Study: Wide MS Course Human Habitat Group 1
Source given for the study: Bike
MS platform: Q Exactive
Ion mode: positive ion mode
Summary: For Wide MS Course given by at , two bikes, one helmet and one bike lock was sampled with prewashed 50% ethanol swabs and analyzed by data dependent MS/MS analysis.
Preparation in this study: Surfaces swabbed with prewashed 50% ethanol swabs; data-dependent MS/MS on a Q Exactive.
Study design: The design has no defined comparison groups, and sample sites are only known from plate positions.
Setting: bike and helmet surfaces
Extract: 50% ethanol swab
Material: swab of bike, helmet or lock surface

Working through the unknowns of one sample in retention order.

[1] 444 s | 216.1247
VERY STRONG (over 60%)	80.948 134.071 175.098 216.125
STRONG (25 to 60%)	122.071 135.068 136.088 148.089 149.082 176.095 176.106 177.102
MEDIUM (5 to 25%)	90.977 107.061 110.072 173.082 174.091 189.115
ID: Ion formula probably C11H14N5+. This spectrum alone may not be enough to confirm it.

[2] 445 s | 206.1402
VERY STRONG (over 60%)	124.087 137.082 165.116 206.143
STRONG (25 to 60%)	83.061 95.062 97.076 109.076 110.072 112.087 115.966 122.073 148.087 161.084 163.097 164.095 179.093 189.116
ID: Fragments with one fitting formula: 148.087 C8H10N3+, 109.076 C6H9N2+, 97.076 C5H9N2+, 83.061 C4H7N2+. No confident formula. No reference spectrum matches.

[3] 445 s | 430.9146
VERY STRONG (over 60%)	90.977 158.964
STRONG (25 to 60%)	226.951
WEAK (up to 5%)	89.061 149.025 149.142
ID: Reads as salt cluster ion (C6H6O12Na7+). Estimated probability 0.84.

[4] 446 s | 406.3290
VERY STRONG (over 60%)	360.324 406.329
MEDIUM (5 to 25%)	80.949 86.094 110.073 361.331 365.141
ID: Ion formula probably C23H45NNaO3+. A better scan would help confirm this. Estimated probability 0.82.
Peak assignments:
- 360.324 C22H43NNaO+ (CH2O2 lost)
- 406.329 C23H45NNaO3+ (precursor)
Chance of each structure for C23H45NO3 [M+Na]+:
- 11-(dodecanoylamino)undecanoic acid, CCCCCCCCCCCC(=O)NCCCCCCCCCCC(=O)O (0.10)
- Serinolamide A, CCCCCCCCCCCCCC=CCCC(=O)N(C)C(CO)COC (0.03)
- not listed (0.87)

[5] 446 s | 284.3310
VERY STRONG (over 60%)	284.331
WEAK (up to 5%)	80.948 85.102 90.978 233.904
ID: Ion formula probably C19H42N+.

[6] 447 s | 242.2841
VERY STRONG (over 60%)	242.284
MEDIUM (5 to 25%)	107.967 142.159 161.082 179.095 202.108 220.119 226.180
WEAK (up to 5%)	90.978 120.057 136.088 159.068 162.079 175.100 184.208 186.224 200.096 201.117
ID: Ion formula probably C16H36N+.

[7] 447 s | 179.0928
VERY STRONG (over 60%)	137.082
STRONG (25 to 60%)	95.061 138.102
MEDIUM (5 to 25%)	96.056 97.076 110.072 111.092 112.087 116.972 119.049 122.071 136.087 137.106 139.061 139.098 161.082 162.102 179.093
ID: Ion C8H11N4O+, likely [M+H]+ of C8H10N4O; structure open. Estimated probability 0.83.
Peak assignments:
- 95.061 C5H7N2+ (C3H4N2O lost)
- 96.056 C4H6N3+ (C4H5NO lost)
- 97.076 C5H9N2+ (C3H2N2O lost)
- 110.072 C5H8N3+ (C3H3NO lost)
- 111.092 C6H11N2+ (C2N2O lost)
- 112.087 C5H10N3+ (C3HNO lost)
- 122.071 C6H8N3+ (C2H3NO lost)
- 136.087 C7H10N3+ (HNCO lost)
- 137.082 C6H9N4+ (C2H2O lost)
- 139.061 C5H7N4O+ (C3H4 lost)
- 161.082 C8H9N4+ (H2O lost)
- 179.093 C8H11N4O+ (precursor)

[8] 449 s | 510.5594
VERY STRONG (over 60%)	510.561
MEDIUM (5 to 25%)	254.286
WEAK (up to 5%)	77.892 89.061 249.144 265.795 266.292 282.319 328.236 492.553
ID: Ion formula probably C34H72NO+.

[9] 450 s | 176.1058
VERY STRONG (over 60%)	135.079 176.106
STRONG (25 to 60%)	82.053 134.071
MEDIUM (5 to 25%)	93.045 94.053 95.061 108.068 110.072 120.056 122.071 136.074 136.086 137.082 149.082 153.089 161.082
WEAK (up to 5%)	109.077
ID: Ion formula probably C11H14NO+. This spectrum alone may not be enough to confirm it.

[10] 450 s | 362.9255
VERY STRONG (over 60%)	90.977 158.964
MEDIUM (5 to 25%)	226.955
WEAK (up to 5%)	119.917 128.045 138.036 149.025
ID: Reads as salt cluster ion (C5H5O10Na6+). Estimated probability 0.94.

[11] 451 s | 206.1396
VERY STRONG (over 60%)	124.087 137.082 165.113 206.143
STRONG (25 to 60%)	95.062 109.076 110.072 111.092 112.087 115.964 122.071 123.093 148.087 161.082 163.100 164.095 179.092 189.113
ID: Mass differences fit NH3 to 189.113, C2H7N to 161.082. Candidate ion formulas, none certain: C10H16N5+, score 0.58. Under C10H16N5+: peaks explained: 189.113 C10H13N4+, 165.113 C8H13N4+, 161.082 C8H9N4+, 148.087 C8H10N3+, 137.082 C6H9N4+, 124.087 C6H10N3+, 122.071 C6H8N3+, 112.087 C5H10N3+, 111.092 C6H11N2+, 110.072 C5H8N3+, 109.076 C6H9N2+. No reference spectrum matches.

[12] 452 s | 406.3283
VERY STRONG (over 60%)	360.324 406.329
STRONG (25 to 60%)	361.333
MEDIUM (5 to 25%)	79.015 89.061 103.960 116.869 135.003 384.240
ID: Ion formula probably C23H45NNaO3+. A better scan would help confirm this. Estimated probability 0.87.
Peak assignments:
- 79.015 C3H4NaO+
- 360.324 C22H43NNaO+ (CH2O2 lost)
- 406.329 C23H45NNaO3+ (precursor)

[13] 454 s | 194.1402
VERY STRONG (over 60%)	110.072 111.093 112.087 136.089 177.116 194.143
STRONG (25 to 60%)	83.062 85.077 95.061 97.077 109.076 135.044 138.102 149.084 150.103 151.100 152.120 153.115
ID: Fragments with one fitting formula: 150.103 C8H12N3+, 138.102 C7H12N3+, 109.076 C6H9N2+, 97.077 C5H9N2+, 95.061 C5H7N2+, 85.077 C4H9N2+. No confident formula. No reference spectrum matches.

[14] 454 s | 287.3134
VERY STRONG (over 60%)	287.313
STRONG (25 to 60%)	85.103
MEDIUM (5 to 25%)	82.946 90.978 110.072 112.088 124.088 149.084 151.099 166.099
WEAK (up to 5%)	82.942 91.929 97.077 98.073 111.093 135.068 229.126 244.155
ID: No confident formula. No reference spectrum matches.

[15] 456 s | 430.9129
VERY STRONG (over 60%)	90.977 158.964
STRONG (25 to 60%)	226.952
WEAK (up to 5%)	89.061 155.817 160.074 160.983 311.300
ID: Reads as salt cluster ion (C6H6O12Na7+). Estimated probability 0.84.

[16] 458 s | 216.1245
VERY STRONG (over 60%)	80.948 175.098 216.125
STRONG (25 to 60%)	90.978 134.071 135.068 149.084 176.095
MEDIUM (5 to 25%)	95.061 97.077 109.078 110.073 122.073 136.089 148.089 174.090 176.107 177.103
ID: Ion formula probably C11H14N5+. This spectrum alone may not be enough to confirm it. Some main peaks are unassigned, so the spectrum may be mixed.

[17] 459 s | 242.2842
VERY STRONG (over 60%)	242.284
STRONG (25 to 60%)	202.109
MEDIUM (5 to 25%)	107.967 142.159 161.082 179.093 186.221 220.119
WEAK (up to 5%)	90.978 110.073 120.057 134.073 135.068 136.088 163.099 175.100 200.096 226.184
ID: Ion formula probably C16H36N+.

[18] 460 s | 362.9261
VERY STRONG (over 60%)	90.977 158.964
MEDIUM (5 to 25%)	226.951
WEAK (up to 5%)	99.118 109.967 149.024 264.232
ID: Reads as salt cluster ion (C5H5O10Na6+). Estimated probability 0.94.

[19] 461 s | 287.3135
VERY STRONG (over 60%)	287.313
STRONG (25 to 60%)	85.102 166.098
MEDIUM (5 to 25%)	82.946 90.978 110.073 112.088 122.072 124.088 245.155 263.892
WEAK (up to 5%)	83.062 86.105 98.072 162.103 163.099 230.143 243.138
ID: Ion formula probably C18H40NO+. What was isolated is the M+1 isotope of that ion.

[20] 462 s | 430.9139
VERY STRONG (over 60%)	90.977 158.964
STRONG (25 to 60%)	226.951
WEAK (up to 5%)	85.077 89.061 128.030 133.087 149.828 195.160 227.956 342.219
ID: Reads as salt cluster ion (C6H6O12Na7+). Estimated probability 0.84.

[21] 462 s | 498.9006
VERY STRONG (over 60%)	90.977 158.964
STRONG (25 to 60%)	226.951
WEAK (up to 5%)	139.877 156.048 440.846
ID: Reads as salt cluster ion (C7H3O10F6Na6+). Estimated probability 0.96.

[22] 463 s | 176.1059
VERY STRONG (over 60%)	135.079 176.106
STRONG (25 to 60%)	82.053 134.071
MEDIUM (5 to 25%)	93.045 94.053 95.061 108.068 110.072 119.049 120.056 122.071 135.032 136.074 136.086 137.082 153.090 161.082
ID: Ion formula probably C11H14NO+. A better scan would help confirm this.

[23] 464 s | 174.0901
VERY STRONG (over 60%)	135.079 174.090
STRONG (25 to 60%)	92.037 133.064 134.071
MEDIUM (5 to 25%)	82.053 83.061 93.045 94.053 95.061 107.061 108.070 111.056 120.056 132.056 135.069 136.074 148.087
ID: Fragments with one fitting formula: 134.071 C7H8N3+, 132.056 C7H6N3+, 120.056 C6H6N3+, 107.061 C6H7N2+. No confident formula. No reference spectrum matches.

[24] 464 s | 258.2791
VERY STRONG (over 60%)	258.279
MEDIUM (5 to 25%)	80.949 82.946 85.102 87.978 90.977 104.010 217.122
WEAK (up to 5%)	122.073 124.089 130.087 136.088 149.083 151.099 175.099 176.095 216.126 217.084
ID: Reads as inorganic or metal-containing ion. A better scan would help confirm this. Estimated probability 0.78.

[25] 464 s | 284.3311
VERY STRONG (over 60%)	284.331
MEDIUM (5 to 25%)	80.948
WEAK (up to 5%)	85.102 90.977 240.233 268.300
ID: The ion is C19H42N+.
